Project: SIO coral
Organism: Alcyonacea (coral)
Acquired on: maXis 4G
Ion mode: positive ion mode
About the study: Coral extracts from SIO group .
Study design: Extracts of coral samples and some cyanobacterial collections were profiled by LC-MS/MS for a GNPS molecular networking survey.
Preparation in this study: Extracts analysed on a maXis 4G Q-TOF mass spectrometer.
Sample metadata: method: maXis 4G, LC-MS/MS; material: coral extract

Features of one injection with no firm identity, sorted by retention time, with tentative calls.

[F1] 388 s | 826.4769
826.478 100 C44H68N5O8S+ (precursor)
359.140 96
444.195 87
116.071 57 C5H10NO2+
270.205 49 C15H28NO3+
331.147 42
557.280 31 C29H41N4O5S+
495.263 23 C24H39N4O5S+
445.198 22
182.062 19 C7H10N4S+•
446.189 19
360.144 16
485.282 13
199.144 12 C10H19N2O2+
Call: Tentatively COc1ccc(CC2NC(=O)C(C)=CC3CSC(=N3)C(C)C(O)CC(C)CC(C(C)(C)C)OC(=O)C3CCCN3C(=O)C(C(C)C)N(C)C(=O)C(C)N(C)C2=O)cc1 or a related isomer (C44H67N5O8S, [M+H]+).
Chance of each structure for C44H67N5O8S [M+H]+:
apratoxin B, CCC(C)C1NC(=O)C(C)N(C)C(=O)C(Cc2ccc(OC)cc2)NC(=O)C(C)=CC2CSC(=N2)C(C)C(O)CC(C)CC(C(C)(C)C)OC(=O)C2CCCN2C1=O, p=30%
COc1ccc(CC2NC(=O)C(C)=CC3CSC(=N3)C(C)C(O)CC(C)CC(C(C)(C)C)OC(=O)C3CCCN3C(=O)C(C(C)C)N(C)C(=O)C(C)N(C)C2=O)cc1, p=26%
Apratoxin C, CCC(C)C1C(=O)N2CCCC2C(=O)OC(C(C)C)CC(C)CC(O)C(C)C2=NC(C=C(C)C(=O)NC(Cc3ccc(OC)cc3)C(=O)N(C)C(C)C(=O)N1C)CS2, p=3%
other, p=41%

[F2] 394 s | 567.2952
567.295 100 C34H39N4O4+ (precursor)
494.269 19 C33H36NO3+ (loss of CH3N3O)
421.237 16 C28H29N4+ (loss of C6H10O4)
479.243 14 C30H31N4O2+ (loss of C4H8O2)
407.219 6 C26H31O4+ (loss of C8H8N4)
495.269 5
422.243 5
480.243 5
496.274 4
538.256 3 C32H34N4O4+•
423.250 3
435.251 3
466.234 3
476.258 3 C33H34NO2+ (loss of CH5N3O2)
Call: Likely formula C34H38N4O4 ([M+H]+, ion C34H39N4O4+).

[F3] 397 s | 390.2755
358.249 100 C20H37ClNO2+ (loss of CH4O)
390.277 60 C21H41ClNO3+ (precursor)
322.274 35 C20H36NO2+ (loss of CH5ClO)
360.246 32
315.159 12
142.082 12
336.289 12 C21H38NO2+ (loss of H3ClO)
373.261 12
372.271 11
388.214 8
374.265 8
130.085 7 C6H12NO2+
322.242 7
323.273 7
Call: Best ion formula, uncertain: C21H41ClNO3+.
Chance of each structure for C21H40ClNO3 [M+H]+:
Columbamide J, CCCCCCC(Cl)CCCCC=CCCC(=O)N(C)C(CO)COC, p=27%
other, p=73%

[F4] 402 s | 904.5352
403.259 100
776.493 42
100.112 37 C6H14N+
404.260 31
276.159 29
248.164 28
777.499 17
249.165 12
405.263 11
277.163 10
605.235 9
546.235 9
134.096 8 C9H12N+
374.238 8
Call: Likely formula C49H73N7O7S ([M+H]+, ion C49H74N7O7S+).

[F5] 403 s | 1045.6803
326.207 100 C16H28N3O4+
294.181 46 C15H24N3O3+
213.124 44
1045.685 39 C55H93N6O13+ (precursor)
142.087 33 C7H12NO2+
327.211 30
185.125 23
181.096 16 C9H13N2O2+
210.149 15 C12H20NO2+
421.297 15
295.184 14
530.343 13
721.489 13
214.126 12
Call: Tentatively Norlyngbyastatin 2, CCC1CCCC(O)C(C)C(=O)OC(C)C(C)CC=C(C)C(=O)CC(=O)N(C)C(C(C)CC)C(=O)N(C)C(C(C)C)C(=O)N(C)C(COC)C(=O)N2CCCC2C(=O)N(C)C(C(C)C)C(=O)N2CCCC2C(=O)O1 or a related isomer (C55H92N6O13, [M+H]+). This scan alone may not settle the call.
Chance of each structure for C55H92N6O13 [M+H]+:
Norlyngbyastatin 2, CCC1CCCC(O)C(C)C(=O)OC(C)C(C)CC=C(C)C(=O)CC(=O)N(C)C(C(C)CC)C(=O)N(C)C(C(C)C)C(=O)N(C)C(COC)C(=O)N2CCCC2C(=O)N(C)C(C(C)C)C(=O)N2CCCC2C(=O)O1, p=62%
other, p=38%

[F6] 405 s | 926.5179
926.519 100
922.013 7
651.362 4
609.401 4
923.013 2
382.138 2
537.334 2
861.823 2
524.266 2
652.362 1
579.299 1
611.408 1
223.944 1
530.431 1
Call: Best ion formula, uncertain: C49H73N7NaO7S+. This ion alone may not settle the call.

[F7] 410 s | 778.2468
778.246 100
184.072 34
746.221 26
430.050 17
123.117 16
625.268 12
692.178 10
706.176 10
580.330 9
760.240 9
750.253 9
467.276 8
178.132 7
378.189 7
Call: Losses from the precursor: CO to 750.253, CH4O to 746.221. Small ions: 123.117 C9H15+.

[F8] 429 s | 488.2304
370.250 100 C21H37ClNO2+ (loss of C2H4ClNaO2)
452.253 45 C23H40ClNNaO4+ (loss of HCl)
372.247 20
371.253 19
334.273 14 C21H36NO2+ (loss of C2H5Cl2NaO2)
488.229 13 C23H41Cl2NNaO4+ (precursor)
454.250 11
453.255 11
335.277 4
373.250 3
455.252 2
Call: Likely Columbamide A, COCC(COC(C)=O)N(C)C(=O)CCC=CCCCCC(Cl)CCCCCCCl or a close isomer (C23H41Cl2NO4, [M+Na]+).
Chance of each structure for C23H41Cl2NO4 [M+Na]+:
Columbamide A, COCC(COC(C)=O)N(C)C(=O)CCC=CCCCCC(Cl)CCCCCCCl, p=39%
other, p=61%

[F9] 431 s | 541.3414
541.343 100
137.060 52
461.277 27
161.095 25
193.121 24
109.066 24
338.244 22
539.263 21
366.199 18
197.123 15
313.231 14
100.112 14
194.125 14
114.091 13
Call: Small ions: 114.091 C6H12NO+, 100.112 C6H14N+.

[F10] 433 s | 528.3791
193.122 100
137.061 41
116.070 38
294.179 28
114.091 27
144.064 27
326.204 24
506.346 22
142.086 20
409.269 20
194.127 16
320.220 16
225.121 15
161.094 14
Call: Small ions: 142.086 C7H12NO2+, 116.070 C5H10NO2+.

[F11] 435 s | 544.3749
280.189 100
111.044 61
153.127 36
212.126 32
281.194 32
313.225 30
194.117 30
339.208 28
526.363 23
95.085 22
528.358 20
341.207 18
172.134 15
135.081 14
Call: Losses from the precursor: H2O to 526.363. Small ions: 111.044 C6H7O2+, 95.085 C7H11+.

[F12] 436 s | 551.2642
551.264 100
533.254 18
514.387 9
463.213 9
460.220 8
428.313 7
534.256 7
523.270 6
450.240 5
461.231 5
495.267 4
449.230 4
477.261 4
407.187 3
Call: Losses from the precursor: H2O to 533.254, CO to 523.270.

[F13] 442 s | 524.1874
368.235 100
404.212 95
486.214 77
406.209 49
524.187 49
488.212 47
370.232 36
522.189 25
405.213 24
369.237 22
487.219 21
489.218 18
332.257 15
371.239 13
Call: Tentatively Columbamide B, COCC(COC(C)=O)N(C)C(=O)CCC=CCCCCC(Cl)CCCCCC(Cl)Cl or a related isomer (C23H40Cl3NO4, [M+Na]+). What was isolated is the M+2 isotope of that ion.

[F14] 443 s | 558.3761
558.375 100 C31H53NNaO6+ (precursor)
442.292 13 C25H41NNaO4+ (loss of C6H12O2)
410.267 3 C24H37NNaO3+ (loss of C7H16O3)
428.275 3 C24H39NNaO4+ (loss of C7H14O2)
473.296 3
384.286 3 C23H39NNaO2+ (loss of C8H14O4)
387.222 3
443.296 2
460.304 2
474.300 2
412.276 1
429.280 1
187.072 1 C10H12NaO2+
461.308 1
Call: Best ion formula, uncertain: C31H53NNaO6+.

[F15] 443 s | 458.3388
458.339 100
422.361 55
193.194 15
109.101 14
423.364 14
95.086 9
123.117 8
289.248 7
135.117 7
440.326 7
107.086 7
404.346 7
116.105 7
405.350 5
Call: Losses from the precursor: H2O to 440.326, HCl to 422.361. Small ions: 135.117 C10H15+, 123.117 C9H15+, 109.101 C8H13+, 107.086 C8H11+.
